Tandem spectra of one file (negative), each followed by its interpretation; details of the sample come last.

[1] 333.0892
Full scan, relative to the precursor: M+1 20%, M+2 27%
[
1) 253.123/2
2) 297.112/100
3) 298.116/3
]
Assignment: Losses from the precursor: HCl to 297.112. Tentatively Enterolactone, O=C1OCC(Cc2cccc(O)c2)C1Cc1cccc(O)c1 (C18H18O4, [M+Cl]-). Elutes at 270 s. Collision energy 30.
Structure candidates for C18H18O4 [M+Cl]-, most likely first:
- Enterolactone, O=C1OCC(Cc2cccc(O)c2)C1Cc1cccc(O)c1: 0.68
- 3-[4-(3-phenylpropanoyloxy)phenyl]propanoic acid, O=C(O)CCc1ccc(OC(=O)CCc2ccccc2)cc1: 0.03
- something else: 0.29

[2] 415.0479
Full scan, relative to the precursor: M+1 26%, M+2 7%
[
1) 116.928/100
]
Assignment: Reads as inorganic or metal-containing ion. Elutes at 270 s. Collision energy 30.

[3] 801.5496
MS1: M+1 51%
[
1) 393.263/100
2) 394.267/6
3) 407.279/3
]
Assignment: Best ion formula, uncertain: C47H77O10-. Another ion of the same compound would help confirm this. Elutes at 277 s. Collision energy 30.

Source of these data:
Species: Mus musculus
MS platform: Thermo Orbitrap Exploris 120
Study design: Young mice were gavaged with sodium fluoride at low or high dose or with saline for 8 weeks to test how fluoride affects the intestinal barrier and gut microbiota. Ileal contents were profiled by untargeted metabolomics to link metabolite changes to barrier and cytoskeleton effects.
Extract: 80% methanol-water
Dose: 0 mg/kg
Material: ileal contents
Treatment: saline control (gavage)
Strain: C57BL/6J
Time: 8 weeks
Project: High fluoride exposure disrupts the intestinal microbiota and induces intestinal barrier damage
